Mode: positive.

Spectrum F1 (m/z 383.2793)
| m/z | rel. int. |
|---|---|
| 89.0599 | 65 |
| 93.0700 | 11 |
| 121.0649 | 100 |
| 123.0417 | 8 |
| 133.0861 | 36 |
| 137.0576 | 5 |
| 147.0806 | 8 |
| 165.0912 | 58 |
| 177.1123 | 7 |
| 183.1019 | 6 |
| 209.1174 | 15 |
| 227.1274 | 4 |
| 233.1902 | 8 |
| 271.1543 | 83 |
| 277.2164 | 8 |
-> Likely Triton X-45(n=4), CC(C)(C)CC(C)(C)c1ccc(OCCOCCOCCOCCO)cc1 (C22H38O5, [M+H]+). Class: Benzene and substituted derivatives. Estimated probability 0.76. It comes off at 627 s.
Peak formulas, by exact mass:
- 93.0700 = C7H9+
- 121.0649 = C8H9O+
- 147.0806 = C10H11O+
- 165.0912 = C10H13O2+
- 183.1019 = C10H15O3+
- 209.1174 = C12H17O3+
- 227.1274 = C12H19O4+
- 233.1902 = C16H25O+
- 271.1543 = C14H23O5+
- 277.2164 = C18H29O2+
Chance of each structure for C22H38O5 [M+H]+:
- Triton X-45(n=4), CC(C)(C)CC(C)(C)c1ccc(OCCOCCOCCOCCO)cc1 0.76
- not listed 0.24

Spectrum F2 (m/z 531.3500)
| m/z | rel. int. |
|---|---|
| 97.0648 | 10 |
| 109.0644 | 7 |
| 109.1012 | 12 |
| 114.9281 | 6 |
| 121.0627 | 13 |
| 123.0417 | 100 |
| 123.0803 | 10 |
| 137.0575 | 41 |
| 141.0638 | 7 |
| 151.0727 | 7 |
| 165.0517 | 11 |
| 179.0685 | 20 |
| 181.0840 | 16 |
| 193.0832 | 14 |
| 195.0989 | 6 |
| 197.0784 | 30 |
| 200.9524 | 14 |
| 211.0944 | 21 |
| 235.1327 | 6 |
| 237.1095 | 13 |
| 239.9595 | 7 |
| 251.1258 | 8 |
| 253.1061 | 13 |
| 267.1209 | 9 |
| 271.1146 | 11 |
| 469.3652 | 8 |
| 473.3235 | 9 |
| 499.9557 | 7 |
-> Low-mass fragments fit 109.1012 C8H13+, 109.0644 C7H9O+, 97.0648 C6H9O+. Formula: undetermined. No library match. It comes off at 639 s.

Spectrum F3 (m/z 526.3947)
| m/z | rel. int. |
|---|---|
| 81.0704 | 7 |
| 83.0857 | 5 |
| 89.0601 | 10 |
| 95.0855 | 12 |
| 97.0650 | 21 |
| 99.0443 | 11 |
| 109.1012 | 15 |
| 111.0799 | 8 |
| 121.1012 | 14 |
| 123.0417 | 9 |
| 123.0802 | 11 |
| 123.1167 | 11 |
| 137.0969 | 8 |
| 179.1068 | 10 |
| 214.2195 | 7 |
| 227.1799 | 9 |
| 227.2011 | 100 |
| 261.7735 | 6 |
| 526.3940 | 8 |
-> Tentatively CCCCCCCCCCCC(=O)OCCOCCOCCOCCOCCOCCOCCO or a related isomer (C26H52O9, [M+NH4]+). A better scan would help confirm this. Estimated probability 0.65. It comes off at 639 s.
Peak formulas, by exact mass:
- 81.0704 = C6H9+
- 83.0857 = C6H11+
- 89.0601 = C4H9O2+
- 95.0855 = C7H11+
- 97.0650 = C6H9O+
- 99.0443 = C5H7O2+
- 109.1012 = C8H13+
- 111.0799 = C7H11O+
- 121.1012 = C9H13+
- 123.1167 = C9H15+
- 137.0969 = C9H13O+
- 179.1068 = C11H15O2+
- 227.1799 = C17H23+
- 227.2011 = C14H27O2+
- 526.3940 = C26H56NO9+ precursor
Chance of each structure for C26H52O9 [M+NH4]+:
- CCCCCCCCCCCC(=O)OCCOCCOCCOCCOCCOCCOCCO 0.65
- not listed 0.35

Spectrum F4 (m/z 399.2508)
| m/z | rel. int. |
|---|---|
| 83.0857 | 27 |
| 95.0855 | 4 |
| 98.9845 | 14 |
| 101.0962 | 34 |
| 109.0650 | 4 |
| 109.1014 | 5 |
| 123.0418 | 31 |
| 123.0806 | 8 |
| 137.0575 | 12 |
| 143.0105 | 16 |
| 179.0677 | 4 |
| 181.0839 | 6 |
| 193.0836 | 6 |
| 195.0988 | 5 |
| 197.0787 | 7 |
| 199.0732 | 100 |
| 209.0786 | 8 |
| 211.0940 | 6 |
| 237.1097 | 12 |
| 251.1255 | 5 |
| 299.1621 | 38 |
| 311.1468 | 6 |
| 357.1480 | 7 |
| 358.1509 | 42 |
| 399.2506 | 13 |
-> Tentatively Tri(butoxyethyl)phosphate, CCCCOCCOP(=O)(OCCOCCCC)OCCOCCCC (C18H39O7P, [M+H]+). A better scan would help confirm this. Estimated probability 0.58. It comes off at 628 s.
Peak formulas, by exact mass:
- 83.0857 = C6H11+
- 95.0855 = C7H11+
- 98.9845 = H4O4P+
- 101.0962 = C6H13O+
- 109.0650 = C7H9O+
- 109.1014 = C8H13+
- 143.0105 = C2H8O5P+
- 199.0732 = C6H16O5P+
- 299.1621 = C12H28O6P+
- 399.2506 = C18H40O7P+ precursor
Chance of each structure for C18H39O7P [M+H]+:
- Tri(butoxyethyl)phosphate, CCCCOCCOP(=O)(OCCOCCCC)OCCOCCCC 0.58
- tris[1-(2-methylpropoxy)ethyl] phosphate, CC(C)COC(C)OP(=O)(OC(C)OCC(C)C)OC(C)OCC(C)C 0.03
- not listed 0.39

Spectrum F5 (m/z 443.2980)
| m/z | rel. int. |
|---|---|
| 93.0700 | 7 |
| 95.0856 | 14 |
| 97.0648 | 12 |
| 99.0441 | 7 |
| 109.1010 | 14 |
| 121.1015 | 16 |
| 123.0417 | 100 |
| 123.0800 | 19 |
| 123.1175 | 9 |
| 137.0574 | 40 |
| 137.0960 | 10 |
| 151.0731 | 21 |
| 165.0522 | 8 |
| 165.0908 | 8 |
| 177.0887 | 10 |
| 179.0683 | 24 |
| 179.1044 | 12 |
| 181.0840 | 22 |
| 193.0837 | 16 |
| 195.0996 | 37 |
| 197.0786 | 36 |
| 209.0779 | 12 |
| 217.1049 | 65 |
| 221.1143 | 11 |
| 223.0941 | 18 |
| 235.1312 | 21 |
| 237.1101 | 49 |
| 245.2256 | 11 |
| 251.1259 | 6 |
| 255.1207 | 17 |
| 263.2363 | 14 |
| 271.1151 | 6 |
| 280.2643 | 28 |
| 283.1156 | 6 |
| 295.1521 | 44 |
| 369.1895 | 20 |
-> Ion C22H44NaO7+, likely [M+Na]+ of C22H44O7; structure open. Another ion of the same compound would help confirm this. Estimated probability 0.79. It comes off at 639 s.
Peak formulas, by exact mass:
- 93.0700 = C7H9+
- 95.0856 = C7H11+
- 97.0648 = C6H9O+
- 99.0441 = C5H7O2+
- 109.1010 = C8H13+
- 121.1015 = C9H13+
- 123.0417 = C5H8NaO2+
- 123.1175 = C9H15+
- 137.0574 = C6H10NaO2+
- 137.0960 = C9H13O+
- 151.0731 = C7H12NaO2+
- 165.0908 = C10H13O2+
- 179.1044 = C9H16NaO2+
- 181.0840 = C8H14NaO3+
- 195.0996 = C9H16NaO3+
- 197.0786 = C8H14NaO4+
- 217.1049 = C8H18NaO5+
- 255.1207 = C11H20NaO5+
- 271.1151 = C11H20NaO6+

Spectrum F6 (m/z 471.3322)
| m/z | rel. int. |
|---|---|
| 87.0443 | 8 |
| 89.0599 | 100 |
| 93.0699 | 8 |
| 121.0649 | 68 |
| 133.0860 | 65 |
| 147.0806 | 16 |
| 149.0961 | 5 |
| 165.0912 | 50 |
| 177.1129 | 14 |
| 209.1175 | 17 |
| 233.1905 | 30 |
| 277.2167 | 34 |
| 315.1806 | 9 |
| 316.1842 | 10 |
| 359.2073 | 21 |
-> Likely CC(C)(C)CC(C)(C)c1ccc(OCCOCCOCCOCCOCCOCCO)cc1 (C26H46O7, [M+H]+). Class: Benzene and substituted derivatives. Estimated probability 0.71. It comes off at 626 s.
Peak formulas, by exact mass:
- 87.0443 = C4H7O2+
- 93.0699 = C7H9+
- 121.0649 = C8H9O+
- 147.0806 = C10H11O+
- 149.0961 = C10H13O+
- 165.0912 = C10H13O2+
- 209.1175 = C12H17O3+
- 233.1905 = C16H25O+
- 277.2167 = C18H29O2+
- 315.1806 = C16H27O6+
- 359.2073 = C18H31O7+
Chance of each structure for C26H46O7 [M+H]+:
- CC(C)(C)CC(C)(C)c1ccc(OCCOCCOCCOCCOCCOCCO)cc1 0.71
- not listed 0.29

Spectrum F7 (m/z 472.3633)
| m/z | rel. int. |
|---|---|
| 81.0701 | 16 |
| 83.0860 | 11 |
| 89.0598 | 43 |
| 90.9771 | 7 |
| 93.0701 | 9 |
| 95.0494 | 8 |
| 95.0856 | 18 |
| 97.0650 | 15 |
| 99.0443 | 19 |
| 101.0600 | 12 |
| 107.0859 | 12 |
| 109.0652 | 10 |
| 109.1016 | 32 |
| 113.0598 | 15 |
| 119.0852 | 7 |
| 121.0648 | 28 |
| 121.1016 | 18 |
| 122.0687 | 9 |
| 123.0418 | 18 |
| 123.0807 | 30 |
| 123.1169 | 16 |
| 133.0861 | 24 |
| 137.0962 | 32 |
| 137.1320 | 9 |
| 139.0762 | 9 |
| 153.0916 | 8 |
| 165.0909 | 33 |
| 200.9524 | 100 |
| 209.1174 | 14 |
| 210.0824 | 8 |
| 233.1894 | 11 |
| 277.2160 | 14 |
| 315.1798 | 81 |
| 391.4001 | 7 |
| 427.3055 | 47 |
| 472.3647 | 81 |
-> Ion C26H50NO6+, likely [M+NH4]+ of C26H46O6; structure open. Class: Benzene and substituted derivatives. A better scan would help confirm this. Estimated probability 0.91. It comes off at 627 s.
Peak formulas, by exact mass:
- 81.0701 = C6H9+
- 83.0860 = C6H11+
- 93.0701 = C7H9+
- 95.0494 = C6H7O+
- 95.0856 = C7H11+
- 97.0650 = C6H9O+
- 99.0443 = C5H7O2+
- 101.0600 = C5H9O2+
- 107.0859 = C8H11+
- 109.0652 = C7H9O+
- 109.1016 = C8H13+
- 113.0598 = C6H9O2+
- 119.0852 = C9H11+
- 121.0648 = C8H9O+
- 121.1016 = C9H13+
- 123.1169 = C9H15+
- 137.0962 = C9H13O+
- 137.1320 = C10H17+
- 139.0762 = C8H11O2+
- 153.0916 = C9H13O2+
- 165.0909 = C10H13O2+
- 209.1174 = C12H17O3+
- 233.1894 = C16H25O+
- 315.1798 = C16H27O6+
- 427.3055 = C24H43O6+ (C2H7N lost)
- 472.3647 = C26H50NO6+ precursor
Chance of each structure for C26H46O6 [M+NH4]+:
- CCOCCOCCOCCOCCOCCOc1ccc(C(C)(C)CC(C)(C)C)cc1 0.45
- not listed 0.55

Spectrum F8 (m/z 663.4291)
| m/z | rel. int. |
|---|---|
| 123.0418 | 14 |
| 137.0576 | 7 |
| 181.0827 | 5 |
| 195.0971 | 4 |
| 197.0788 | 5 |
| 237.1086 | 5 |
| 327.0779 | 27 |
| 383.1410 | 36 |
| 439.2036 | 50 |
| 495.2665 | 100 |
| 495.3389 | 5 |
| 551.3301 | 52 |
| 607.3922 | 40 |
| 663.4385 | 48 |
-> The ion is C32H64NaO12+. Another ion of the same compound would help confirm this. Much of the strong signal is not assigned to this ion. It comes off at 635 s.

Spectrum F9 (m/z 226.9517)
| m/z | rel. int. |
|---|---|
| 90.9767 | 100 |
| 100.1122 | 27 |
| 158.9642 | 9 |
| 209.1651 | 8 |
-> Reads as inorganic or metal-containing ion. Estimated probability 0.80. It comes off at 636 s.

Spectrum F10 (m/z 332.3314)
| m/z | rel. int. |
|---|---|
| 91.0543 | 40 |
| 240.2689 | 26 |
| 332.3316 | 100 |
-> [M]+ of C23H42N: Benzyl-dimethyl-tetradecylammonium, CCCCCCCCCCCCCC[N+](C)(C)Cc1ccccc1, or an isomer much like it. Class: Benzene and substituted derivatives. Estimated probability 0.97. It comes off at 630 s.
Peak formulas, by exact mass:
- 91.0543 = C7H7+
- 240.2689 = C16H34N+ (C7H8 lost)
- 332.3316 = C23H42N+ precursor
Chance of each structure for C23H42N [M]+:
- Benzyl-dimethyl-tetradecylammonium, CCCCCCCCCCCCCC[N+](C)(C)Cc1ccccc1 0.97
- not listed 0.03

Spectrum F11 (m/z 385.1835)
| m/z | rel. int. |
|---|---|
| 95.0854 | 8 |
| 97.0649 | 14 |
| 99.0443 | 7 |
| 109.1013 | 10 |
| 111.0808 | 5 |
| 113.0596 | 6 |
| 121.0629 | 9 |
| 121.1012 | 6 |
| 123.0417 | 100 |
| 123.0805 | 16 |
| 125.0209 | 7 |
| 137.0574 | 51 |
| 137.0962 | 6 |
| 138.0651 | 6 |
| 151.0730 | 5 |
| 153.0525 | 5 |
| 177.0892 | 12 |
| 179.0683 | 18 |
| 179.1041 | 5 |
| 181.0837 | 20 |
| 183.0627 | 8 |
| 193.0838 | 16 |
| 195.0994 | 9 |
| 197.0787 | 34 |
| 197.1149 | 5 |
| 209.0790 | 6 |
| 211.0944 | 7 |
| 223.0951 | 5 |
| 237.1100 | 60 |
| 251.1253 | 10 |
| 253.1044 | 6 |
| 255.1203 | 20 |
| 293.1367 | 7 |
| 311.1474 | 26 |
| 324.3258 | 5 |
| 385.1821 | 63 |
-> Tentative composition C17H30NaO8+. Estimated probability 0.62. It comes off at 634 s.
Peak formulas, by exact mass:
- 95.0854 = C7H11+
- 97.0649 = C6H9O+
- 99.0443 = C5H7O2+
- 109.1013 = C8H13+
- 111.0808 = C7H11O+
- 113.0596 = C6H9O2+
- 121.0629 = C6H10NaO+
- 121.1012 = C9H13+
- 123.0417 = C5H8NaO2+
- 125.0209 = C4H6NaO3+
- 137.0574 = C6H10NaO2+
- 137.0962 = C9H13O+
- 151.0730 = C7H12NaO2+
- 153.0525 = C6H10NaO3+
- 177.0892 = C9H14NaO2+
- 179.0683 = C8H12NaO3+
- 179.1041 = C9H16NaO2+
- 181.0837 = C8H14NaO3+
- 183.0627 = C7H12NaO4+
- 193.0838 = C9H14NaO3+
- 195.0994 = C9H16NaO3+
- 197.0787 = C8H14NaO4+
- 197.1149 = C9H18NaO3+
- 209.0790 = C9H14NaO4+
- 211.0944 = C9H16NaO4+
- 223.0951 = C10H16NaO4+
- 237.1100 = C11H18NaO4+
- 251.1253 = C12H20NaO4+
- 253.1044 = C11H18NaO5+
- 255.1203 = C11H20NaO5+
- 293.1367 = C14H22NaO5+ (C3H8O3 lost)
- 311.1474 = C14H24NaO6+ (C3H6O2 lost)
- 385.1821 = C17H30NaO8+ precursor

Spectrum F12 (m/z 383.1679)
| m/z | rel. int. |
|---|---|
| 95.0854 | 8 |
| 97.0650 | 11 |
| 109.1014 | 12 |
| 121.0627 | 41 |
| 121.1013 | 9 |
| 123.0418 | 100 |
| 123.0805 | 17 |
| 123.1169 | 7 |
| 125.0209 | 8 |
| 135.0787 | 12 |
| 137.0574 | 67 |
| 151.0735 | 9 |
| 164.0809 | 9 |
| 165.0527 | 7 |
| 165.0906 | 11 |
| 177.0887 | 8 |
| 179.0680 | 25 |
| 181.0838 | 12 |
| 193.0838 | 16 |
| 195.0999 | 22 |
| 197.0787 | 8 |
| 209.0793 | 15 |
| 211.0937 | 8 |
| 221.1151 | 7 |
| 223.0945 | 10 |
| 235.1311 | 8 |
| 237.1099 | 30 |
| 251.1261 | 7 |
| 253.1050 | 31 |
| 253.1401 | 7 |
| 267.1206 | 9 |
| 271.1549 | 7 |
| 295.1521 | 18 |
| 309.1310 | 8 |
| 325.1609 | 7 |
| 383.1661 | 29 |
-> Ion C17H28NaO8+, likely [M+Na]+ of C17H28O8; structure open. Estimated probability 0.82. It comes off at 634 s.
Peak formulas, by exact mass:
- 95.0854 = C7H11+
- 97.0650 = C6H9O+
- 109.1014 = C8H13+
- 121.0627 = C6H10NaO+
- 121.1013 = C9H13+
- 123.0418 = C5H8NaO2+
- 123.1169 = C9H15+
- 125.0209 = C4H6NaO3+
- 135.0787 = C7H12NaO+
- 137.0574 = C6H10NaO2+
- 151.0735 = C7H12NaO2+
- 165.0527 = C7H10NaO3+
- 165.0906 = C10H13O2+
- 177.0887 = C9H14NaO2+
- 179.0680 = C8H12NaO3+
- 181.0838 = C8H14NaO3+
- 193.0838 = C9H14NaO3+
- 195.0999 = C9H16NaO3+
- 197.0787 = C8H14NaO4+
- 209.0793 = C9H14NaO4+
- 211.0937 = C9H16NaO4+
- 221.1151 = C11H18NaO3+
- 223.0945 = C10H16NaO4+
- 235.1311 = C12H20NaO3+
- 237.1099 = C11H18NaO4+
- 251.1261 = C12H20NaO4+
- 253.1050 = C11H18NaO5+
- 267.1206 = C12H20NaO5+
- 271.1549 = C14H23O5+
- 295.1521 = C14H24NaO5+ (C3H4O3 lost)
- 309.1310 = C14H22NaO6+ (C3H6O2 lost)
- 383.1661 = C17H28NaO8+ precursor

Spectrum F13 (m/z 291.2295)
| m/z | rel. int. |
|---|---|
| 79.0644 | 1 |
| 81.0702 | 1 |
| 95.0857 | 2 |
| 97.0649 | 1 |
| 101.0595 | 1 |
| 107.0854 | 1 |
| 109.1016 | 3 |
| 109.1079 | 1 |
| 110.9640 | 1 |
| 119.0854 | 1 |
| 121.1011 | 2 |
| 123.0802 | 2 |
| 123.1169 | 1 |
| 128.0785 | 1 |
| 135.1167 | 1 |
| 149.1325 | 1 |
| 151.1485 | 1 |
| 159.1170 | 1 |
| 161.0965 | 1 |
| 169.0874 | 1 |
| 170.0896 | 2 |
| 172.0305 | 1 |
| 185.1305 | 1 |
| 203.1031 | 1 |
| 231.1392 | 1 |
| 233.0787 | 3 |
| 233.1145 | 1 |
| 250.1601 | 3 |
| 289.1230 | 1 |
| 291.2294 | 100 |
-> The ion is C17H32NaO2+. Another ion of the same compound would help confirm this. It comes off at 633 s.

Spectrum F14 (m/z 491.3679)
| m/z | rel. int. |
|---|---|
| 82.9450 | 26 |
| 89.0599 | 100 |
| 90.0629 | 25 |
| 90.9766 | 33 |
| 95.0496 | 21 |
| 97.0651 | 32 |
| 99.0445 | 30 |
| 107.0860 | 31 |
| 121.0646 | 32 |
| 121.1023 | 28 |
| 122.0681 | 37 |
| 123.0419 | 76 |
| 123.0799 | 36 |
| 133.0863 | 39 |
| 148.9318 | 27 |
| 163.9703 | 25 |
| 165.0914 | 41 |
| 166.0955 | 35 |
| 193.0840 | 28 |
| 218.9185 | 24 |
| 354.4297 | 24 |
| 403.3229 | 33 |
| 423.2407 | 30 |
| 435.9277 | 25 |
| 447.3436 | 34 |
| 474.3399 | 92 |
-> Low-mass fragments fit 165.0914 C10H13O2+, 133.0863 C6H13O3+, 121.0646 C8H9O+, 107.0860 C8H11+, 99.0445 C5H7O2+, 97.0651 C6H9O+, 95.0496 C6H7O+, 89.0599 C4H9O2+. Possible markers: 133.0863 (polyethylene glycol unit), 89.0599 (polyethylene glycol unit). Formula: undetermined. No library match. It comes off at 627 s.

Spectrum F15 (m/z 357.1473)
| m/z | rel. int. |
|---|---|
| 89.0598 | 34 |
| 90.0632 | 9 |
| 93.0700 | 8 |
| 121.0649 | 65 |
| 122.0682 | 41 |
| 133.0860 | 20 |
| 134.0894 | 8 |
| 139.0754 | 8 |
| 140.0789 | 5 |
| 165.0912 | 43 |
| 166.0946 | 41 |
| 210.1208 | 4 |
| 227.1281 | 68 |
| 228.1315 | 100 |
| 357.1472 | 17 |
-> Low-mass fragments fit 165.0912 C10H13O2+, 139.0754 C8H11O2+, 133.0860 C6H13O3+, 121.0649 C8H9O+, 93.0700 C7H9+, 89.0598 C4H9O2+. Possible markers: 133.0860 (polyethylene glycol unit), 89.0598 (polyethylene glycol unit). Formula: undetermined. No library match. It comes off at 627 s.

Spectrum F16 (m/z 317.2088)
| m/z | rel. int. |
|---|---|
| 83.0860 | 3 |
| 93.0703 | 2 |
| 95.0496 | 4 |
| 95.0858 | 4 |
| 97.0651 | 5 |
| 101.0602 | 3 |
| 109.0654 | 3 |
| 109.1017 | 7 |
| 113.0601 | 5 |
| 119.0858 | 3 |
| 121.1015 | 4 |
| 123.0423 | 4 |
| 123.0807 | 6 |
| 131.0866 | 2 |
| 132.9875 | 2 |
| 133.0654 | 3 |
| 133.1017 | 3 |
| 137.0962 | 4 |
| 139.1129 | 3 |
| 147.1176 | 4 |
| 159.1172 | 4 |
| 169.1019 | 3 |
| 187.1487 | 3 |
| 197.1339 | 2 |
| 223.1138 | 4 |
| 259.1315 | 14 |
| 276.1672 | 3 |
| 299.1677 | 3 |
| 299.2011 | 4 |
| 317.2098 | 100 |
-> Tentative composition C18H30NaO3+. Estimated probability 0.54. It comes off at 629 s.
Peak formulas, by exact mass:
- 83.0860 = C6H11+
- 93.0703 = C7H9+
- 95.0496 = C6H7O+
- 95.0858 = C7H11+
- 97.0651 = C6H9O+
- 101.0602 = C5H9O2+
- 109.0654 = C7H9O+
- 109.1017 = C8H13+
- 113.0601 = C6H9O2+
- 119.0858 = C9H11+
- 121.1015 = C9H13+
- 123.0423 = C5H8NaO2+
- 131.0866 = C10H11+
- 133.0654 = C9H9O+
- 133.1017 = C10H13+
- 137.0962 = C9H13O+
- 147.1176 = C11H15+
- 159.1172 = C12H15+
- 169.1019 = C13H13+
- 187.1487 = C14H19+
- 259.1315 = C14H20NaO3+ (C4H10 lost)
- 317.2098 = C18H30NaO3+ precursor

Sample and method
Source given for the study: environmental samples
MS platform: Q Exactive
Material: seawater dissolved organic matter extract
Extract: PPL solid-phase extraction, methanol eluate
Setting: dark incubation experiment
Data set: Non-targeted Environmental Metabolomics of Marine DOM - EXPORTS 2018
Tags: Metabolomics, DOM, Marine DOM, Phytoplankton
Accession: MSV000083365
